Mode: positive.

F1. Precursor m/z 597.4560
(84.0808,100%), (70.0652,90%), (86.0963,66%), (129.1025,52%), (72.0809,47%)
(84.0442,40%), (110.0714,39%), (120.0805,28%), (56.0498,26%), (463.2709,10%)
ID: Fragments with one fitting formula: 129.1025 C6H13N2O+, 120.0805 C8H10N+, 110.0714 C5H8N3+, 86.0963 C5H12N+, 84.0808 C5H10N+, 84.0442 C4H6NO+, 72.0809 C4H10N+, 70.0652 C4H8N+, 56.0498 C3H6N+. Often a marker: 120.0805 (phenylalanine immonium), 110.0714 (histidine immonium), 86.0963 (leucine or isoleucine immonium); isomers are possible. Eluted at 2.5 min.

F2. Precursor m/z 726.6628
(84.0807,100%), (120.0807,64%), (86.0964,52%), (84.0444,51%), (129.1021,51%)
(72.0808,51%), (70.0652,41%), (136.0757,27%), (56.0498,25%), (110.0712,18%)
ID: Fragments with one fitting formula: 136.0757 C8H10NO+, 129.1021 C6H13N2O+, 120.0807 C8H10N+, 110.0712 C5H8N3+, 86.0964 C5H12N+, 84.0807 C5H10N+, 84.0444 C4H6NO+, 72.0808 C4H10N+, 70.0652 C4H8N+, 56.0498 C3H6N+. Often a marker: 136.0757 (tyrosine immonium), 120.0807 (phenylalanine immonium), 110.0712 (histidine immonium); isomers are possible. Eluted at 2.5 min.

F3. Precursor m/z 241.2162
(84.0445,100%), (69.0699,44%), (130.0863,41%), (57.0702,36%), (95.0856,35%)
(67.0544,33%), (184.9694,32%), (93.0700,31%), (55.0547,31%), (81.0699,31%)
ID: Fragments with one fitting formula: 95.0856 C7H11+, 81.0699 C6H9+, 69.0699 C5H9+, 67.0544 C5H7+, 57.0702 C4H9+, 55.0547 C4H7+. Eluted at 0.9 min.

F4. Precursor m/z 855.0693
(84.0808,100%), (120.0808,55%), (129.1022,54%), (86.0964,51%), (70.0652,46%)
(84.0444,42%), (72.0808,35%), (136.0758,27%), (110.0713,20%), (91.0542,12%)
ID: Fragments with one fitting formula: 136.0758 C8H10NO+, 129.1022 C6H13N2O+, 120.0808 C8H10N+, 110.0713 C5H8N3+, 91.0542 C7H7+, 86.0964 C5H12N+, 84.0808 C5H10N+, 84.0444 C4H6NO+, 72.0808 C4H10N+, 70.0652 C4H8N+. Often a marker: 136.0758 (tyrosine immonium), 120.0808 (phenylalanine immonium), 110.0713 (histidine immonium); isomers are possible. Eluted at 2.5 min.

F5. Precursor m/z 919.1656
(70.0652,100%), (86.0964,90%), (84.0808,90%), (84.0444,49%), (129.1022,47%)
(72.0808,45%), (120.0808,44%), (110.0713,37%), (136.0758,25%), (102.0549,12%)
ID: Fragments with one fitting formula: 136.0758 C8H10NO+, 129.1022 C6H13N2O+, 120.0808 C8H10N+, 110.0713 C5H8N3+, 102.0549 C4H8NO2+, 86.0964 C5H12N+, 84.0808 C5H10N+, 84.0444 C4H6NO+, 72.0808 C4H10N+, 70.0652 C4H8N+. Often a marker: 136.0758 (tyrosine immonium), 120.0808 (phenylalanine immonium), 110.0713 (histidine immonium); isomers are possible. Eluted at 2.7 min.

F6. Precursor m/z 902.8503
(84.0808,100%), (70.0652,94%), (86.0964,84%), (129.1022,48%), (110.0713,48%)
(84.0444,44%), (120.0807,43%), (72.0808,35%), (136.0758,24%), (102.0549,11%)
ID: Fragments with one fitting formula: 136.0758 C8H10NO+, 129.1022 C6H13N2O+, 120.0807 C8H10N+, 110.0713 C5H8N3+, 102.0549 C4H8NO2+, 86.0964 C5H12N+, 84.0808 C5H10N+, 84.0444 C4H6NO+, 72.0808 C4H10N+, 70.0652 C4H8N+. Often a marker: 136.0758 (tyrosine immonium), 120.0807 (phenylalanine immonium), 110.0713 (histidine immonium); isomers are possible. Eluted at 2.7 min.

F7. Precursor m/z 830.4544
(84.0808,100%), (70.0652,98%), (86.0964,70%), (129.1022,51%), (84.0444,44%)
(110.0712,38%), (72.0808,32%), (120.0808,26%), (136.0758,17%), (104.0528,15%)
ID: Fragments with one fitting formula: 136.0758 C8H10NO+, 129.1022 C6H13N2O+, 120.0808 C8H10N+, 110.0712 C5H8N3+, 86.0964 C5H12N+, 84.0808 C5H10N+, 84.0444 C4H6NO+, 72.0808 C4H10N+, 70.0652 C4H8N+. Often a marker: 136.0758 (tyrosine immonium), 120.0808 (phenylalanine immonium), 110.0712 (histidine immonium); isomers are possible. Eluted at 2.5 min.

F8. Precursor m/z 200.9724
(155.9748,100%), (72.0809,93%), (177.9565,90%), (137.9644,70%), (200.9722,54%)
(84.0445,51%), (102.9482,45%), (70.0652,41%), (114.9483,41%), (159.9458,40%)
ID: Likely inorganic or metal-containing ion. This scan alone may not settle the call. Eluted at 0.7 min.

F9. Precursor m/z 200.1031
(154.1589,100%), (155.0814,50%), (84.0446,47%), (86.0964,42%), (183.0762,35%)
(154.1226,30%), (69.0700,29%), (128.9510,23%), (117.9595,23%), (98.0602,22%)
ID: Tentative composition C8H14N3O3+. This spectrum alone may not be enough to confirm it. Eluted at 3.0 min.
Chance of each structure for C8H13N3O3 [M+H]+: 3-[(2S,5S)-5-methyl-3,6-dioxopiperazin-2-yl]propanamide, CC1NC(=O)C(CCC(N)=O)NC1=O: 0.19 | something else: 0.81
Assigned peaks: 69.0700 C5H9+ | 84.0446 C4H6NO+ | 86.0964 C5H12N+ | 98.0602 C5H8NO+ | 155.0814 C7H11N2O2+ (CH3NO lost) | 183.0762 C8H11N2O3+ (NH3 lost)

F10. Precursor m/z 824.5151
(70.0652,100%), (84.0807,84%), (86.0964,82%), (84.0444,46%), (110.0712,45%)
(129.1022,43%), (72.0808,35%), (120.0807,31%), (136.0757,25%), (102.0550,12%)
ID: Fragments with one fitting formula: 136.0757 C8H10NO+, 129.1022 C6H13N2O+, 120.0807 C8H10N+, 110.0712 C5H8N3+, 102.0550 C4H8NO2+, 86.0964 C5H12N+, 84.0807 C5H10N+, 84.0444 C4H6NO+, 72.0808 C4H10N+, 70.0652 C4H8N+. Often a marker: 136.0757 (tyrosine immonium), 120.0807 (phenylalanine immonium), 110.0712 (histidine immonium); isomers are possible. Eluted at 2.6 min.

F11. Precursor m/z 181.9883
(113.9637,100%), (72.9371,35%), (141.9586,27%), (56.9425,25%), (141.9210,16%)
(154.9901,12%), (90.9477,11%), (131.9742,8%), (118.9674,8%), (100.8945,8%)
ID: Likely inorganic or metal-containing ion. Eluted at 2.9 min.

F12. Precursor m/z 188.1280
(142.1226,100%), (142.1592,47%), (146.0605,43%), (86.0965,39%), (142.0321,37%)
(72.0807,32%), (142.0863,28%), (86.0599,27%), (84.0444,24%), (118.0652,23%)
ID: C9H18NO3+; most likely C9H17NO3 as [M+H]+. No structure assigned. Likely class: Carboxylic acids and derivatives. Eluted at 2.9 min.
Assigned peaks: 72.0807 C4H10N+ | 84.0444 C4H6NO+ | 86.0599 C4H8NO+ | 86.0965 C5H12N+ | 118.0652 C8H8N+ (CH10O3 lost) | 142.0863 C7H12NO2+ (C2H6O lost) | 142.1226 C8H16NO+ (CH2O2 lost)

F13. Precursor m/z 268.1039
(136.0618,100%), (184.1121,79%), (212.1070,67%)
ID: Losses from the precursor: C5H8O4 to 136.0618. Fragments with one fitting formula: 136.0618 C5H6N5+. Often a marker: 136.0618 (protonated adenine); isomers are possible. Eluted at 2.8 min.

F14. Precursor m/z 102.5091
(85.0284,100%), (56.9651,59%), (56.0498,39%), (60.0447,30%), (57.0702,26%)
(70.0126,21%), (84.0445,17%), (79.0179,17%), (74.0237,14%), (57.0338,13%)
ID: No annotation. Eluted at 2.8 min.

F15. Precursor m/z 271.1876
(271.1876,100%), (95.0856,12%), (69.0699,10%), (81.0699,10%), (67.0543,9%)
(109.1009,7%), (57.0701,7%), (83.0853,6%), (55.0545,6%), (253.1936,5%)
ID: Fragments with one fitting formula: 69.0699 C5H9+, 67.0543 C5H7+, 57.0701 C4H9+, 55.0545 C4H7+. Eluted at 2.9 min.

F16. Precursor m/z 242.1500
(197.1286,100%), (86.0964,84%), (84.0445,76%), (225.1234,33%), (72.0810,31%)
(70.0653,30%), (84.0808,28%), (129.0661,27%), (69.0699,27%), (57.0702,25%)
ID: Tentatively CC(C)CC1NC(=O)C(CCC(N)=O)NC1=O or a related isomer (C11H19N3O3, [M+H]+). Likely class: Carboxylic acids and derivatives. Eluted at 0.2 min.
Chance of each structure for C11H19N3O3 [M+H]+: CC(C)CC1NC(=O)C(CCC(N)=O)NC1=O: 0.29 | 3-(5-butan-2-yl-3,6-dioxopiperazin-2-yl)propanamide, CCC(C)C1NC(=O)C(CCC(N)=O)NC1=O (in silico): 0.03 | something else: 0.68
Assigned peaks: 57.0702 C4H9+ | 69.0699 C5H9+ | 70.0653 C4H8N+ | 72.0810 C4H10N+ | 84.0445 C4H6NO+ | 84.0808 C5H10N+ | 86.0964 C5H12N+ | 129.0661 C5H9N2O2+ | 197.1286 C10H17N2O2+ (CH3NO lost) | 225.1234 C11H17N2O3+ (NH3 lost)

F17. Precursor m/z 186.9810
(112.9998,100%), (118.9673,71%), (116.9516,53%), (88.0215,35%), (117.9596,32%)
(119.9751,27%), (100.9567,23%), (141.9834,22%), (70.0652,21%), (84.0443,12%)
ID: Likely inorganic or metal-containing ion. Eluted at 2.9 min.

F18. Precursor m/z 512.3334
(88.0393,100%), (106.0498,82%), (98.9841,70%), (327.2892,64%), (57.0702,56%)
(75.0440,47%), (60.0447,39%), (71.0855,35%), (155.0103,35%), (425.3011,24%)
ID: Likely the lipid LPS O-18:0 (C24H50NO8P, [M+H]+). Eluted at 3.2 min.
Assigned peaks: 57.0702 C4H9+ | 60.0447 C2H6NO+ | 71.0855 C5H11+ | 75.0440 C3H7O2+ | 88.0393 C3H6NO2+ | 98.9841 H4O4P+ | 106.0498 C3H8NO3+ | 155.0103 C3H8O5P+ | 327.2892 C20H39O3+ | 425.3011 C21H46O6P+ (C3H5NO2 lost)

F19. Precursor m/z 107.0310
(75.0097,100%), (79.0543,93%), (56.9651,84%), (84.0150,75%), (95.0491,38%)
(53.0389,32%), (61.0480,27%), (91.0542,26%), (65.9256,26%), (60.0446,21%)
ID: No confident match or formula. Eluted at 2.4 min.

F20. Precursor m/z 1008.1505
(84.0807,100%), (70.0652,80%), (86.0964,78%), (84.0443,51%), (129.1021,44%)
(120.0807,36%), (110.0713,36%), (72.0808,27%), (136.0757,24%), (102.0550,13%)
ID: Fragments with one fitting formula: 136.0757 C8H10NO+, 129.1021 C6H13N2O+, 120.0807 C8H10N+, 110.0713 C5H8N3+, 102.0550 C4H8NO2+, 86.0964 C5H12N+, 84.0807 C5H10N+, 84.0443 C4H6NO+, 72.0808 C4H10N+, 70.0652 C4H8N+. Often a marker: 136.0757 (tyrosine immonium), 120.0807 (phenylalanine immonium), 110.0713 (histidine immonium); isomers are possible. Eluted at 2.6 min.

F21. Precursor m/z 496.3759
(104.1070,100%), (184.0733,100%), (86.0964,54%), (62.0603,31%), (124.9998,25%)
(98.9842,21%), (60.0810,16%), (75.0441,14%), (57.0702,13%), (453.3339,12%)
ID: A weak lead: LPC O-17:0, C25H54NO6P, [M+H]+. Eluted at 3.0 min.
Assigned peaks: 57.0702 C4H9+ | 60.0810 C3H10N+ | 62.0603 C2H8NO+ | 75.0441 C3H7O2+ | 86.0964 C5H12N+ | 98.9842 H4O4P+ | 104.1070 C5H14NO+ | 124.9998 C2H6O4P+ | 184.0733 C5H15NO4P+ | 453.3339 C23H50O6P+ (C2H5N lost)

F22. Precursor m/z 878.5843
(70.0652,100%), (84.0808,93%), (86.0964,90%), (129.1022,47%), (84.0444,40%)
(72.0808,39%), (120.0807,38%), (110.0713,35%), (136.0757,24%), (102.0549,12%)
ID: Fragments with one fitting formula: 136.0757 C8H10NO+, 129.1022 C6H13N2O+, 120.0807 C8H10N+, 110.0713 C5H8N3+, 102.0549 C4H8NO2+, 86.0964 C5H12N+, 84.0808 C5H10N+, 84.0444 C4H6NO+, 72.0808 C4H10N+, 70.0652 C4H8N+. Often a marker: 136.0757 (tyrosine immonium), 120.0807 (phenylalanine immonium), 110.0713 (histidine immonium); isomers are possible. Eluted at 2.7 min.

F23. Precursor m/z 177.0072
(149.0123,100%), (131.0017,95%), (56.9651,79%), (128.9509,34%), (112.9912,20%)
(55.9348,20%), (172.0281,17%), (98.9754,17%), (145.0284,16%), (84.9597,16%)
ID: Likely calcium adduct ion: CaC4H9O5+. Eluted at 2.3 min.

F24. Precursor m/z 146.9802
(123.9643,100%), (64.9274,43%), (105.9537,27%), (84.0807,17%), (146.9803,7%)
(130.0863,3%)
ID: Likely inorganic or metal-containing ion. This scan alone may not settle the call. Eluted at 2.1 min.

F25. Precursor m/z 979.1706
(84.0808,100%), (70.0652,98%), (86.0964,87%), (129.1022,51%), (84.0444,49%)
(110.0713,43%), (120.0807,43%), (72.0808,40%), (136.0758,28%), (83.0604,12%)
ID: Fragments with one fitting formula: 136.0758 C8H10NO+, 129.1022 C6H13N2O+, 120.0807 C8H10N+, 110.0713 C5H8N3+, 86.0964 C5H12N+, 84.0808 C5H10N+, 84.0444 C4H6NO+, 83.0604 C4H7N2+, 72.0808 C4H10N+, 70.0652 C4H8N+. Often a marker: 136.0758 (tyrosine immonium), 120.0807 (phenylalanine immonium), 110.0713 (histidine immonium); isomers are possible. Eluted at 2.7 min.

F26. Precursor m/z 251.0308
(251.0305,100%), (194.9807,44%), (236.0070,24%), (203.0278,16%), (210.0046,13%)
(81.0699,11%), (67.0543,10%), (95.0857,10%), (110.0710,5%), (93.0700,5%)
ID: Losses from the precursor: CH4S to 203.0278. Candidate ion formulas, none certain: C11H11N2OS2+ (score 0.83, explains 89%). Top candidate: [M+H]+ of C11H10N2OS2. If C11H11N2OS2+: fragment formulas: 210.0046 C9H8NOS2+, 203.0278 C10H7N2OS+, 93.0700 C7H9+, 67.0543 C5H7+. Eluted at 2.1 min.

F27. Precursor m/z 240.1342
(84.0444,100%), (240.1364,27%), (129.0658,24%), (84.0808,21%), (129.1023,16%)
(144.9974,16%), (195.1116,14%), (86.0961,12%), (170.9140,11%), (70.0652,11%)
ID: Tentative composition C11H18N3O3+. Eluted at 0.4 min.
Assigned peaks: 70.0652 C4H8N+ | 84.0444 C4H6NO+ | 84.0808 C5H10N+ | 86.0961 C5H12N+ | 129.0658 C5H9N2O2+ | 129.1023 C6H13N2O+ | 240.1364 precursor

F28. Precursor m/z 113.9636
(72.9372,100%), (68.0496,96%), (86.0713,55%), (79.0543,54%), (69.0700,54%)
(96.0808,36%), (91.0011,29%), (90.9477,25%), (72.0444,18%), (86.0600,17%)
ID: Likely iron adduct ion: FeC2H4NO+. Eluted at 2.5 min.

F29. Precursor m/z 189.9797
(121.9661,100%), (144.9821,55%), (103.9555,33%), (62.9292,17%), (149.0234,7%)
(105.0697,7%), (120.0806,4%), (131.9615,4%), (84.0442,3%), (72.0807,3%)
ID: Likely inorganic or metal-containing ion. Eluted at 3.2 min.

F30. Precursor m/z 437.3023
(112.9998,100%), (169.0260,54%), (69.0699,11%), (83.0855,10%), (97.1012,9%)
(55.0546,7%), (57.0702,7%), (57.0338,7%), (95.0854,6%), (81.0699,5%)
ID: C22H46O6P+; most likely C22H45O6P as [M+H]+. No structure assigned. Likely class: Glycerophospholipids. Eluted at 2.8 min.
Chance of each structure for C22H45O6P [M+H]+: CCCCCCCCC=CCCCCCCCCOCC(O)COP(=O)(O)OC (in silico): 0.18 | something else: 0.82
Assigned peaks: 55.0546 C4H7+ | 57.0338 C3H5O+ | 57.0702 C4H9+ | 69.0699 C5H9+ | 81.0699 C6H9+ | 83.0855 C6H11+ | 95.0854 C7H11+ | 97.1012 C7H13+ | 112.9998 CH6O4P+ | 169.0260 C4H10O5P+

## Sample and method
Mass spectrometer: Q Exactive
Study design: Small intestine tissue and luminal contents from mice infected with Trypanosoma cruzi (Chagas disease) or uninfected were profiled by untargeted LC-MS/MS. Samples were collected at 12 and 89 days post infection along intestinal positions.
This injection: method: C8 reverse phase, positive mode, Q Exactive ddMS2; run type: blank
Dataset: Mice GIMap Small-Intestine Positive
MassIVE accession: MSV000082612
